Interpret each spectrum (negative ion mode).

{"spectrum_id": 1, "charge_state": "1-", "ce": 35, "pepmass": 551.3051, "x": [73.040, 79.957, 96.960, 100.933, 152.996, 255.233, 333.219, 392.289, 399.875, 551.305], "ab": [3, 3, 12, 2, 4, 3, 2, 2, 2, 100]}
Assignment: Ion formula probably C30H47O7S-. A better scan would help confirm this. Eluted at 641 s.

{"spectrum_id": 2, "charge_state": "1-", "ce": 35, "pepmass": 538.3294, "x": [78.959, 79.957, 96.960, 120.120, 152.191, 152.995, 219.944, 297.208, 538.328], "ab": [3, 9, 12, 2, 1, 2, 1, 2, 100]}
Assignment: C30H49O6S-; most likely C30H50O6S as [M-H]-. No structure assigned. What was isolated is the M+1 isotope of that ion. Confidence 0.88. Eluted at 703 s.

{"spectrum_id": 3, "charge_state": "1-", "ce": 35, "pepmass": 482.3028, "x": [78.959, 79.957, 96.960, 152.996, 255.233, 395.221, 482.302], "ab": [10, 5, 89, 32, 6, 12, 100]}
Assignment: C27H45O5S-; most likely C27H46O5S as [M-H]-. No structure assigned. Class: Steroids and steroid derivatives. What was isolated is the M+1 isotope of that ion. Confidence 0.93. Eluted at 642 s.

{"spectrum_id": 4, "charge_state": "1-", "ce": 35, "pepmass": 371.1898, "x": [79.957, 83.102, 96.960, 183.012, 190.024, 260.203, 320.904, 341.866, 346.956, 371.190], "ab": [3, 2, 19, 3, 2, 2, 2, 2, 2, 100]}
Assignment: Ion formula probably C19H31O5S-. Class: Benzene and substituted derivatives. Another ion of the same compound would help confirm this. Confidence 0.88. Eluted at 707 s.
Peak assignments: m/z 371.190 C19H31O5S- (precursor); m/z 183.012 C8H7O3S-; m/z 96.960 HO4S-

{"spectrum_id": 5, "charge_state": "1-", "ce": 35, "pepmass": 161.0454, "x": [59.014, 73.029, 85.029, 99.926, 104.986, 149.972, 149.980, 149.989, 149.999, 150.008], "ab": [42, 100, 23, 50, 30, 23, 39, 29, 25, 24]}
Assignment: Ion formula probably C6H9O5-. Some main peaks are unassigned, so the spectrum may be mixed. Eluted at 718 s.

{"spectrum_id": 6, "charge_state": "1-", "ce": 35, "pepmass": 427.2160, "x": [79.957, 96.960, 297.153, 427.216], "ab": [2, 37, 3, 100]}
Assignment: C22H35O6S-; most likely C22H36O6S as [M-H]-. No structure assigned. Confidence 0.85. Eluted at 701 s.
Peak assignments: m/z 427.216 C22H35O6S- (precursor); m/z 297.153 C16H25O3S-; m/z 96.960 HO4S-
Chance of each structure for C22H36O6S [M-H]-: CC1(C2CCC3C2(C)CCC2C(C)(C)C(OS(=O)(=O)O)CCC23C)CCC(=O)O1 (0.12); C=C1CCC2C(C)(COC(C)=O)CCCC2(C)C1CCC(C)=CCOS(=O)(=O)O (in silico) (0.04); none of these (0.84)

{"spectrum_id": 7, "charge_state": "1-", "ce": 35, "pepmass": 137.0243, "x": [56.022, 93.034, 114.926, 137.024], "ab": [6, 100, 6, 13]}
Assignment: C7H5O3-; most likely C7H6O3 as [M-H]-. No structure assigned. Confidence 0.85. Eluted at 814 s.
Peak assignments: m/z 137.024 C7H5O3- (precursor); m/z 93.034 C6H5O- (loss of CO2)
Chance of each structure for C7H6O3 [M-H]-: Salicylic acid, O=C(O)c1ccccc1O (0.36); 4-Hydroxybenzoic acid, O=C(O)c1ccc(O)cc1 (0.03); none of these (0.61)

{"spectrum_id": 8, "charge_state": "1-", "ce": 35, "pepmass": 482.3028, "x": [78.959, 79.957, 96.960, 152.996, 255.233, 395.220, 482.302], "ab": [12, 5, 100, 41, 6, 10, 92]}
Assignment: C27H45O5S-; most likely C27H46O5S as [M-H]-. No structure assigned. Class: Steroids and steroid derivatives. What was isolated is the M+1 isotope of that ion. Confidence 0.93. Eluted at 700 s.

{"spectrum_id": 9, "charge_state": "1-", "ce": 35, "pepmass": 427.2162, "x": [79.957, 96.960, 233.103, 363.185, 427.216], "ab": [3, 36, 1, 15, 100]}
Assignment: C22H35O6S-; most likely C22H36O6S as [M-H]-. No structure assigned. Confidence 0.88. Eluted at 648 s.
Peak assignments: m/z 427.216 C22H35O6S- (precursor); m/z 363.185 C17H31O6S- (loss of C5H4); m/z 233.103 C10H17O6-; m/z 96.960 HO4S-
Chance of each structure for C22H36O6S [M-H]-: CC1(C2CCC3C2(C)CCC2C(C)(C)C(OS(=O)(=O)O)CCC23C)CCC(=O)O1 (0.13); none of these (0.87)

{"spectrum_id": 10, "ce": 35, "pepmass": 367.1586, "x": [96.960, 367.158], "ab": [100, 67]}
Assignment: Tentatively dehydroepiandrosterone sulfate, CC12CCC3C(CC=C4CC(OS(=O)(=O)O)CCC43C)C1CCC2=O or a related isomer (C19H28O5S, [M-H]-). Class: Steroids and steroid derivatives. Confidence 0.65. Eluted at 709 s.
Peak assignments: m/z 367.158 C19H27O5S- (precursor); m/z 96.960 HO4S-
Chance of each structure for C19H28O5S [M-H]-: dehydroepiandrosterone sulfate, CC12CCC3C(CC=C4CC(OS(=O)(=O)O)CCC43C)C1CCC2=O (0.32); CC1CC2C(CC=C3CC(OS(=O)(=O)O)CCC32C)C2CCC(=O)C12 (0.06); CC12CCCCC1=CCC1C2CCC2(COS(=O)(=O)O)C(=O)CCC12 (0.05); none of these (0.57)

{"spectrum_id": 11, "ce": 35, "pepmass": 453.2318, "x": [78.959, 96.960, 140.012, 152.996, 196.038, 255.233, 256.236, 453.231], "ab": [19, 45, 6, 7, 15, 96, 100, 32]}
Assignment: C24H37O6S-; most likely C24H38O6S as [M-H]-. No structure assigned. Confidence 0.83. The spectrum may be mixed. Eluted at 667 s.
Peak assignments: m/z 453.231 C24H37O6S- (precursor); m/z 255.233 C16H31O2-; m/z 196.038 C9H8O5-•; m/z 96.960 HO4S-
Chance of each structure for C24H38O6S [M-H]-: CC(=O)CC(C)C1CCC2C3CC(O)C4CC(OS(=O)(=O)O)CCC4(C)C3=CCC12C (0.12); CC(C=CC(=O)O)C1CCC2C3CCC4CC(OS(=O)(=O)O)CCC4(C)C3CCC12C (in silico) (0.09); CC(CCC(=O)O)C1CCC2C3C4CC5CC(CCC5(C)C3CCC12C)OS(=O)(=O)O4 (0.07); none of these (0.72)

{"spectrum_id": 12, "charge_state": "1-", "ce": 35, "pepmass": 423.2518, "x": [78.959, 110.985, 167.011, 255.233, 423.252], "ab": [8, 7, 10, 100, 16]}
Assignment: Tentatively CCCCCCCCCCCCCCCC(=O)OCC(O)COP(=O)(O)OC or a related isomer (C20H41O7P, [M-H]-). Class: Glycerophospholipids. Confidence 0.56. Eluted at 694 s.
Peak assignments: m/z 423.252 C20H40O7P- (precursor); m/z 255.233 C16H31O2-; m/z 167.011 C4H8O5P-; m/z 110.985 CH4O4P-; m/z 78.959 O3P-
Chance of each structure for C20H41O7P [M-H]-: CCCCCCCCCCCCCCCC(=O)OCC(O)COP(=O)(O)OC (0.56); CCCCCCCCCCCCCCCC(=O)OC(CO)COP(=O)(O)OC (in silico) (0.04); (2-methoxy-3-phosphonooxypropyl) hexadecanoate, CCCCCCCCCCCCCCCC(=O)OCC(COP(=O)(O)O)OC (0.04); none of these (0.36)

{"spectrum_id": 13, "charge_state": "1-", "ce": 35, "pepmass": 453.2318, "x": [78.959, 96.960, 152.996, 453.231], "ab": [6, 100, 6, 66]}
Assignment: C24H37O6S-; most likely C24H38O6S as [M-H]-. No structure assigned. Class: Steroids and steroid derivatives. Confidence 0.79. Eluted at 699 s.
Peak assignments: m/z 453.231 C24H37O6S- (precursor); m/z 96.960 HO4S-
Chance of each structure for C24H38O6S [M-H]-: CC(CCC(=O)O)C1CCC2C3CC=C4CC(OS(=O)(=O)O)CCC4(C)C3CCC12C (0.26); CC(CCC(=O)O)C1CCC2C3C4CC5CC(CCC5(C)C3CCC12C)OS(=O)(=O)O4 (0.12); CC(=O)CC(C)C1CCC2C3CC(O)C4CC(OS(=O)(=O)O)CCC4(C)C3=CCC12C (0.08); none of these (0.54)

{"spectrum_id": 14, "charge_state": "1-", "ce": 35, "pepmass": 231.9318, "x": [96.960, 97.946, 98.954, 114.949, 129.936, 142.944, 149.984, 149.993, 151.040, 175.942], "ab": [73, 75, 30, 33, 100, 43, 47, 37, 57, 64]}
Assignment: Likely inorganic or metal-containing ion. Confidence 0.65. Eluted at 673 s.

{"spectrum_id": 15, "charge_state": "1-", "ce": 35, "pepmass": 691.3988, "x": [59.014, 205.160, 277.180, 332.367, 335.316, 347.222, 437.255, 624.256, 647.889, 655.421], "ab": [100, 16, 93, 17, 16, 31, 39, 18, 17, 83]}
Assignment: Tentatively CC(C)(C)c1cc(CCC(=O)OCC(CO)(CO)COC(=O)CCc2cc(C(C)(C)C)c(O)c(C(C)(C)C)c2)cc(C(C)(C)C)c1O (C39H60O8, [M+Cl]-). Confidence 0.53. Eluted at 677 s.
Peak assignments: m/z 655.421 C39H59O8- (loss of HCl); m/z 437.255 C24H37O7-; m/z 347.222 C21H31O4-; m/z 277.180 C17H25O3-; m/z 205.160 C14H21O-; m/z 59.014 C2H3O2-
Chance of each structure for C39H60O8 [M+Cl]-: CC(C)(C)c1cc(CCC(=O)OCC(CO)(CO)COC(=O)CCc2cc(C(C)(C)C)c(O)c(C(C)(C)C)c2)cc(C(C)(C)C)c1O (0.53); none of these (0.47)

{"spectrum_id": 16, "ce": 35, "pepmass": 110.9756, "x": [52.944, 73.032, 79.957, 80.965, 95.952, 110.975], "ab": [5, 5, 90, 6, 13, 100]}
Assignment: Likely Methyl bisulfate, COS(=O)(=O)O (CH4O4S, [M-H]-). Class: Organic sulfuric acids and derivatives. Confidence 0.81. The spectrum may be mixed. Eluted at 663 s.
Peak assignments: m/z 110.975 CH3O4S- (precursor); m/z 80.965 HO3S- (loss of CH2O)
Chance of each structure for CH4O4S [M-H]-: Methyl bisulfate, COS(=O)(=O)O (0.81); none of these (0.19)

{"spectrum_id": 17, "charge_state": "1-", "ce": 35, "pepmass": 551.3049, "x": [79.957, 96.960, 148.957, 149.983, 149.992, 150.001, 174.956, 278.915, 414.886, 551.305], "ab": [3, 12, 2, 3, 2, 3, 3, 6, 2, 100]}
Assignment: Ion formula probably C30H47O7S-. Eluted at 716 s.

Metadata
Organism or sample type: Homo sapiens
Mass spectrometer: Thermo Fusion Tribrid Orbitrap
Preparation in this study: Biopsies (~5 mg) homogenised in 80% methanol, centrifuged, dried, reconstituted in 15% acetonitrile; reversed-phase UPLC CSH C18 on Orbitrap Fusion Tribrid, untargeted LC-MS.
Clinical group: ulcerative colitis
Material: colon biopsy
Treatment: before FMT-AID
Sample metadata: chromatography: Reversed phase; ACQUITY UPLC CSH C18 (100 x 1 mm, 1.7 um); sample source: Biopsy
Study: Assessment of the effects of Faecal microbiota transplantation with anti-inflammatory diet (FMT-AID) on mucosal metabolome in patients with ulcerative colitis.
